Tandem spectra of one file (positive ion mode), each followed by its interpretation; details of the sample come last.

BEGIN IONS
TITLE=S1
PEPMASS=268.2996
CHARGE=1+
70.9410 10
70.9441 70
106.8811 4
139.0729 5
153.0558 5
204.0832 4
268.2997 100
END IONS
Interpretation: Ion formula probably C18H38N+. Observed at 1244 s.

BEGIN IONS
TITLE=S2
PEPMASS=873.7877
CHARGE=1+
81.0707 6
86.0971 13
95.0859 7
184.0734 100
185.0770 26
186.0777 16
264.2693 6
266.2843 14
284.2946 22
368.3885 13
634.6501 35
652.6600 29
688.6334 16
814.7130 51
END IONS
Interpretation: Fragments with one fitting formula: 95.0859 C7H11+, 86.0971 C5H12N+, 81.0707 C6H9+. No formula scored well. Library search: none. Observed at 1244 s.

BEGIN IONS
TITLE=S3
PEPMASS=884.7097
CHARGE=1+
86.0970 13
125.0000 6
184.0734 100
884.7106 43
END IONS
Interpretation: Likely formula C51H98NO8P ([M+H]+, ion C51H99NO8P+). Class: Glycerophospholipids. (p = 0.88). Observed at 1245 s.
Annotated peaks: 884.7106 = C51H99NO8P+ precursor | 125.0000 = C2H6O4P+ | 86.0970 = C5H12N+

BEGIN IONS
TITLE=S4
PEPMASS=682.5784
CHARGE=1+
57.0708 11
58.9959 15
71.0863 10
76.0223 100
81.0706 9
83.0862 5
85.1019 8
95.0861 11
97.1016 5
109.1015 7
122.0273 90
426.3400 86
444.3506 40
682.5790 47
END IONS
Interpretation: Fragments with one fitting formula: 109.1015 C8H13+, 97.1016 C7H13+, 95.0861 C7H11+, 85.1019 C6H13+, 83.0862 C6H11+, 81.0706 C6H9+, 71.0863 C5H11+. No formula scored well. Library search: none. Observed at 1245 s.

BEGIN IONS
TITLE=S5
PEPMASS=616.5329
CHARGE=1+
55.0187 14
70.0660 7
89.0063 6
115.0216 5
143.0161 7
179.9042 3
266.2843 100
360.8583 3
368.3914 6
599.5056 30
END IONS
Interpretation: Ion formula probably C36H74NO4S+. This scan alone may not settle the call. (p = 0.69). Observed at 1245 s.
Annotated peaks: 368.3914 = C24H50NO+ | 266.2843 = C18H36N+ | 143.0161 = C6H7O2S+ | 115.0216 = C5H7OS+ | 89.0063 = C3H5OS+ | 55.0187 = C3H3O+

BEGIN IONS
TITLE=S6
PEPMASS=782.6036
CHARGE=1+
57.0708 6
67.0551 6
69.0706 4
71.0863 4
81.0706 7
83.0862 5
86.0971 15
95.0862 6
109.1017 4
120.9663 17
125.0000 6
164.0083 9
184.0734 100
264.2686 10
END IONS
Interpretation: Ion formula probably C43H86NNaO7P+. Class: Glycerophospholipids. Another ion of the same compound would help confirm this. (p = 0.85). Observed at 1246 s.
Annotated peaks: 264.2686 = C18H34N+ | 164.0083 = C2H8NNaO4P+ | 109.1017 = C8H13+ | 95.0862 = C7H11+ | 86.0971 = C5H12N+ | 83.0862 = C6H11+ | 81.0706 = C6H9+ | 71.0863 = C5H11+ | 69.0706 = C5H9+ | 67.0551 = C5H7+ | 57.0708 = C4H9+

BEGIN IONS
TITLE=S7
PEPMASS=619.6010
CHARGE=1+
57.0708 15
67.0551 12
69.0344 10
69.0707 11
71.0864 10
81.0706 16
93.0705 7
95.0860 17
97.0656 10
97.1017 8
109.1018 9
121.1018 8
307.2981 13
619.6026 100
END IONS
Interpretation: Candidate ion formulas, none certain: C41H79O3+ (91% of fragment height). Top candidate: [M+H]+ of C41H78O3. Under C41H79O3+: main product ions: 121.1018 C9H13+, 109.1018 C8H13+, 97.1017 C7H13+, 97.0656 C6H9O+, 95.0860 C7H11+, 93.0705 C7H9+, 81.0706 C6H9+, 71.0864 C5H11+, 69.0707 C5H9+, 69.0344 C4H5O+, 67.0551 C5H7+, 57.0708 C4H9+. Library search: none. Observed at 1246 s.

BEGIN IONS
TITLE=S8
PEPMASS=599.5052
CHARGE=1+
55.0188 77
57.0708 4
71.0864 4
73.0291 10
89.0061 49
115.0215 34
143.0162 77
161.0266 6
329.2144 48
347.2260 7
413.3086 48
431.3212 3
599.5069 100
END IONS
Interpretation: Ion formula probably C36H71O4S+. Class: Carboxylic acids and derivatives. (p = 0.69). Observed at 1247 s.
Candidates for C36H70O4S [M+H]+, with the chance of each: dodecyl 3-(3-octadecoxy-3-oxopropyl)sulfanylpropanoate, CCCCCCCCCCCCCCCCCCOC(=O)CCSCCC(=O)OCCCCCCCCCCCC 0.48 | none of these 0.52
Annotated peaks: 599.5069 = C36H71O4S+ precursor | 431.3212 = C24H47O4S+ | 413.3086 = C24H45O3S+ | 347.2260 = C18H35O4S+ | 161.0266 = C6H9O3S+ | 143.0162 = C6H7O2S+ | 115.0215 = C5H7OS+ | 89.0061 = C3H5OS+ | 73.0291 = C3H5O2+ | 71.0864 = C5H11+ | 57.0708 = C4H9+ | 55.0188 = C3H3O+

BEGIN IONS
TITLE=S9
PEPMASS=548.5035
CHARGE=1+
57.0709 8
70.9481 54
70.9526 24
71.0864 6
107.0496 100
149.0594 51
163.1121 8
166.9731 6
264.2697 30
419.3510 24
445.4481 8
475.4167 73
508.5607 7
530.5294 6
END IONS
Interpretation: Ion formula C35H66NO3+; adduct and structure open. Class: Fatty Acyls. This scan alone may not settle the call. (p = 0.98). Observed at 1247 s.
Annotated peaks: 475.4167 = C31H55O3+ (C4H11N lost) | 264.2697 = C18H34N+ | 163.1121 = C11H15O+ | 149.0594 = C9H9O2+ | 107.0496 = C7H7O+ | 71.0864 = C5H11+ | 57.0709 = C4H9+

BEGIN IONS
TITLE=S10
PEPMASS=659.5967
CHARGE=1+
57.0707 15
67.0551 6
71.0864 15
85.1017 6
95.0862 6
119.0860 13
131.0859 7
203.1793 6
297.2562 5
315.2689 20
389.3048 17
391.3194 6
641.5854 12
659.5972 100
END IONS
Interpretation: Ion formula probably C43H79O4+. (p = 0.59). Observed at 1248 s.
Annotated peaks: 659.5972 = C43H79O4+ precursor | 315.2689 = C22H35O+ | 203.1793 = C15H23+ | 131.0859 = C10H11+ | 119.0860 = C9H11+ | 95.0862 = C7H11+ | 85.1017 = C6H13+ | 71.0864 = C5H11+ | 67.0551 = C5H7+ | 57.0707 = C4H9+

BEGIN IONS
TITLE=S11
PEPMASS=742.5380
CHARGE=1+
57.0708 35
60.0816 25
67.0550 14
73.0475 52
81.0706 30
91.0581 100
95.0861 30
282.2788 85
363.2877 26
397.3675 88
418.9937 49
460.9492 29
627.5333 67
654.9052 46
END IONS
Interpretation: Ion formula probably C41H77NO8P+. Observed at 1249 s.

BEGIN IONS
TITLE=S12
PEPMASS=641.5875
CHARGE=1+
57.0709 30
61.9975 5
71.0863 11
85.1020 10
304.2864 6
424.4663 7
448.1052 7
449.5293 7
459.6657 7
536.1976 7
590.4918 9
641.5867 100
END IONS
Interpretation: Fragments with one fitting formula: 85.1020 C6H13+, 71.0863 C5H11+. No formula scored well. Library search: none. Observed at 1249 s.

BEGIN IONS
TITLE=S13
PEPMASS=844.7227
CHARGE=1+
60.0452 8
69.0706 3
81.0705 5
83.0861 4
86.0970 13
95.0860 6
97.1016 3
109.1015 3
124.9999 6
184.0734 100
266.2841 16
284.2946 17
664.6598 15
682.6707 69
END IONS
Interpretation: Mass differences fit C6H10O5 to 682.6707. Fragments with one fitting formula: 95.0860 C7H11+, 86.0970 C5H12N+, 81.0705 C6H9+, 60.0452 C2H6NO+. No formula scored well. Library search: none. Observed at 1250 s.

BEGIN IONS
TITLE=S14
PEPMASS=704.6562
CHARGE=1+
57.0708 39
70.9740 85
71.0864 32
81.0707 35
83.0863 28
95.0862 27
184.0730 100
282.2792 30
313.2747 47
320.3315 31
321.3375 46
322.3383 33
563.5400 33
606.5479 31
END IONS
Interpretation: Fragments with one fitting formula: 95.0862 C7H11+, 83.0863 C6H11+, 81.0707 C6H9+, 71.0864 C5H11+, 57.0708 C4H9+. No formula scored well. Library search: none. Observed at 1250 s.

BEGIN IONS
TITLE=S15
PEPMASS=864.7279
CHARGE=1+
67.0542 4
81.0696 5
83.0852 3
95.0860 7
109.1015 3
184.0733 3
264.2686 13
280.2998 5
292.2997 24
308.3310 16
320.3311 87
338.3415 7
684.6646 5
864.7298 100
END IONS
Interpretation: Ion formula probably C52H98NO8+. Another ion of the same compound would help confirm this. (p = 0.73). Observed at 1251 s.
Annotated peaks: 864.7298 = C52H98NO8+ precursor | 320.3311 = C22H42N+ | 264.2686 = C18H34N+ | 95.0860 = C7H11+ | 81.0696 = C6H9+ | 67.0542 = C5H7+

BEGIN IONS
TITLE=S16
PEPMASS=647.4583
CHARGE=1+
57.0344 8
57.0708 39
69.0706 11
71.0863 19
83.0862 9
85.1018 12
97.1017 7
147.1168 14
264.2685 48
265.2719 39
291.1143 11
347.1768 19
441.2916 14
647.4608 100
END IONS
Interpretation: Likely formula C42H63O3P ([M+H]+, ion C42H64O3P+). Class: Benzene and substituted derivatives. This scan alone may not settle the call. (p = 0.89). Observed at 1251 s.
Candidates for C42H63O3P [M+H]+, with the chance of each: Irgafos 168, CC(C)(C)c1ccc(OP(Oc2ccc(C(C)(C)C)cc2C(C)(C)C)Oc2ccc(C(C)(C)C)cc2C(C)(C)C)c(C(C)(C)C)c1 0.30 | tris(3,5-ditert-butylphenyl) phosphite, CC(C)(C)c1cc(OP(Oc2cc(C(C)(C)C)cc(C(C)(C)C)c2)Oc2cc(C(C)(C)C)cc(C(C)(C)C)c2)cc(C(C)(C)C)c1 0.06 | none of these 0.64
Annotated peaks: 647.4608 = C42H64O3P+ precursor | 147.1168 = C11H15+ | 97.1017 = C7H13+ | 85.1018 = C6H13+ | 83.0862 = C6H11+ | 71.0863 = C5H11+ | 69.0706 = C5H9+ | 57.0708 = C4H9+

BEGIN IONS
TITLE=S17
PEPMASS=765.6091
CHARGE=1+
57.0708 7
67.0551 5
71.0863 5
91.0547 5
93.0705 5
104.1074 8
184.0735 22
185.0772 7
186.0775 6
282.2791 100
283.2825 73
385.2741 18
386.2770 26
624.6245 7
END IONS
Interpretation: Fragments with one fitting formula: 104.1074 C5H14NO+, 93.0705 C7H9+, 71.0863 C5H11+, 67.0551 C5H7+. No formula scored well. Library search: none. Observed at 1251 s.

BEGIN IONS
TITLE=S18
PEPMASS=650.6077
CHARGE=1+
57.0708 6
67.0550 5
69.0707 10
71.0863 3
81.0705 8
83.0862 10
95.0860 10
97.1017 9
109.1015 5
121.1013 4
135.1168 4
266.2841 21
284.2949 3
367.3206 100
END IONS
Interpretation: Ion formula probably C41H80NO4+. Observed at 1251 s.
Annotated peaks: 367.3206 = C23H43O3+ | 109.1015 = C8H13+ | 97.1017 = C7H13+ | 95.0860 = C7H11+ | 83.0862 = C6H11+ | 81.0705 = C6H9+ | 69.0707 = C5H9+ | 67.0550 = C5H7+ | 57.0708 = C4H9+

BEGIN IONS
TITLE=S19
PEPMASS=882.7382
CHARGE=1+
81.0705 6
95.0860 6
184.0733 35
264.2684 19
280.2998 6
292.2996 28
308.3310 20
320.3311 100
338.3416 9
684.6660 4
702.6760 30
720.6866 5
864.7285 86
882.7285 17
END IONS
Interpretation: Mass differences fit C6H12O6 to 702.6760. Fragments with one fitting formula: 95.0860 C7H11+, 81.0705 C6H9+. No formula scored well. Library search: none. Observed at 1251 s.

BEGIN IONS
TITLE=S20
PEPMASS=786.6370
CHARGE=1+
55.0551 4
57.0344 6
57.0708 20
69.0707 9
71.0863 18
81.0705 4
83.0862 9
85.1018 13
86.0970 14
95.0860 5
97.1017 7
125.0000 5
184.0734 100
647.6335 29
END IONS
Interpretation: Ion formula probably C45H89NO7P+. Class: Glycerophospholipids. (p = 0.75). Observed at 1252 s.
Annotated peaks: 125.0000 = C2H6O4P+ | 97.1017 = C7H13+ | 95.0860 = C7H11+ | 86.0970 = C5H12N+ | 85.1018 = C6H13+ | 83.0862 = C6H11+ | 81.0705 = C6H9+ | 71.0863 = C5H11+ | 69.0707 = C5H9+ | 57.0708 = C4H9+ | 57.0344 = C3H5O+ | 55.0551 = C4H7+

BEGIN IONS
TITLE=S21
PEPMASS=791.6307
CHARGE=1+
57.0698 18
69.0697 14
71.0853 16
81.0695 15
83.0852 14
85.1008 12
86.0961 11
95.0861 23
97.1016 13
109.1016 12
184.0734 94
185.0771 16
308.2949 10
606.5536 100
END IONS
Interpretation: Fragments with one fitting formula: 109.1016 C8H13+, 97.1016 C7H13+, 95.0861 C7H11+, 83.0852 C6H11+, 81.0695 C6H9+, 71.0853 C5H11+, 69.0697 C5H9+, 57.0698 C4H9+. No formula scored well. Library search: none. Observed at 1252 s.

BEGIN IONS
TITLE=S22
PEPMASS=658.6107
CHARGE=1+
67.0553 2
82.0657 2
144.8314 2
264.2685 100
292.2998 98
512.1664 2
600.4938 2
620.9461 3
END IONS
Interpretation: Ion formula probably C41H81NNaO3+. Observed at 1253 s.

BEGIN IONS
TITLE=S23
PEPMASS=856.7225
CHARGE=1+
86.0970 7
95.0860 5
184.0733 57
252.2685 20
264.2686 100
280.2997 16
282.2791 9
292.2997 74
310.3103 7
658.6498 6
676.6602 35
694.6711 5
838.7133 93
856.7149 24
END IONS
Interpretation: Mass differences fit H2O to 838.7133, C6H12O6 to 676.6602. Fragments with one fitting formula: 95.0860 C7H11+, 86.0970 C5H12N+. No formula scored well. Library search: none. Observed at 1253 s.

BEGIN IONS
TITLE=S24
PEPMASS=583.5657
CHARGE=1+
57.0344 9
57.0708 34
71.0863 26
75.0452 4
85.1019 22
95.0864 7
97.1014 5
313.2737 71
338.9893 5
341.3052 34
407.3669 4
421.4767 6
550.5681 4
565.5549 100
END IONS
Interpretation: Ion formula C37H75O4+; adduct and structure open. Class: Glycerolipids. (p = 1.00). Observed at 1255 s.
Annotated peaks: 421.4767 = C30H61+ | 341.3052 = C21H41O3+ | 313.2737 = C19H37O3+ | 97.1014 = C7H13+ | 95.0864 = C7H11+ | 85.1019 = C6H13+ | 75.0452 = C3H7O2+ | 71.0863 = C5H11+ | 57.0708 = C4H9+ | 57.0344 = C3H5O+

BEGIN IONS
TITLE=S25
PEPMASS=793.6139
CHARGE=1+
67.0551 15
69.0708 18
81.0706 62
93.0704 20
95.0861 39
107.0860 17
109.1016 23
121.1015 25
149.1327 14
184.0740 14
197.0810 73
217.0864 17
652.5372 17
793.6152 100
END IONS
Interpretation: Fragments with one fitting formula: 149.1327 C11H17+, 121.1015 C9H13+, 109.1016 C8H13+, 107.0860 C8H11+, 95.0861 C7H11+, 93.0704 C7H9+, 81.0706 C6H9+, 69.0708 C5H9+, 67.0551 C5H7+. No formula scored well. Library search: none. Observed at 1255 s.

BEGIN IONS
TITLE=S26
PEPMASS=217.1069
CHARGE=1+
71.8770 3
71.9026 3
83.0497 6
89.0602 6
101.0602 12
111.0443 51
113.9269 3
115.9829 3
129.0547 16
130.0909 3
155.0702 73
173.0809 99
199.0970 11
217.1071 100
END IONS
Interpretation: [M+H]+ of C10H16O5; best candidate, uncertain: Lactone G (AA-DEG), O=C1CCCCC(=O)OCCOCCO1. (p = 0.61). Observed at 1256 s.
Candidates for C10H16O5 [M+H]+, with the chance of each: Lactone G (AA-DEG), O=C1CCCCC(=O)OCCOCCO1 0.61 | none of these 0.39
Annotated peaks: 217.1071 = C10H17O5+ precursor | 199.0970 = C10H15O4+ (H2O lost) | 173.0809 = C8H13O4+ (C2H4O lost) | 155.0702 = C8H11O3+ (C2H6O2 lost) | 129.0547 = C6H9O3+ (C4H8O2 lost) | 111.0443 = C6H7O2+ | 101.0602 = C5H9O2+ | 89.0602 = C4H9O2+ | 83.0497 = C5H7O+

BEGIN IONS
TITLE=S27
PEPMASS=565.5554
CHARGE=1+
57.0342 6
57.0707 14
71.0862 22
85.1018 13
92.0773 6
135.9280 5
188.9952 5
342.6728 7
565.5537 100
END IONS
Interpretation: Candidate ion formulas, none certain: C37H73O3+ (60% of fragment height). Top candidate: [M+H]+ of C37H72O3. Under C37H73O3+: peaks explained: 85.1018 C6H13+, 71.0862 C5H11+, 57.0707 C4H9+, 57.0342 C3H5O+. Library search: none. Observed at 1257 s.

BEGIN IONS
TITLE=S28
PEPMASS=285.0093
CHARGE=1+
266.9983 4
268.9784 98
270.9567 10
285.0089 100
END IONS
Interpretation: Reads as inorganic or metal-containing ion. (p = 0.80). Observed at 1257 s.

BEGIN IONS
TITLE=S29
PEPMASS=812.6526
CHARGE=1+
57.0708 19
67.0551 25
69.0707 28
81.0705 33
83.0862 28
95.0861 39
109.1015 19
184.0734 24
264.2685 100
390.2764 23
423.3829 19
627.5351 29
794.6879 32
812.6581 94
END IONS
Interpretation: Ion formula probably C47H91NO7P+. (p = 0.58). Observed at 1258 s.
Annotated peaks: 812.6581 = C47H91NO7P+ precursor | 264.2685 = C18H34N+ | 109.1015 = C8H13+ | 95.0861 = C7H11+ | 83.0862 = C6H11+ | 81.0705 = C6H9+ | 69.0707 = C5H9+ | 67.0551 = C5H7+ | 57.0708 = C4H9+

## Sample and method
Organism or sample type: Mus musculus
Acquired on: Q Exactive
Study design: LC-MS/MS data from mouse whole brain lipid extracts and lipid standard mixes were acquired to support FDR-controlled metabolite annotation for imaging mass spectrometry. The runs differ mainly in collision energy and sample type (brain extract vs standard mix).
Extract: chloroform lipid extract, 3x diluted
Material: whole brain
Method: reverse phase LC, Q Exactive, positive mode
Genotype: wild type
Dataset: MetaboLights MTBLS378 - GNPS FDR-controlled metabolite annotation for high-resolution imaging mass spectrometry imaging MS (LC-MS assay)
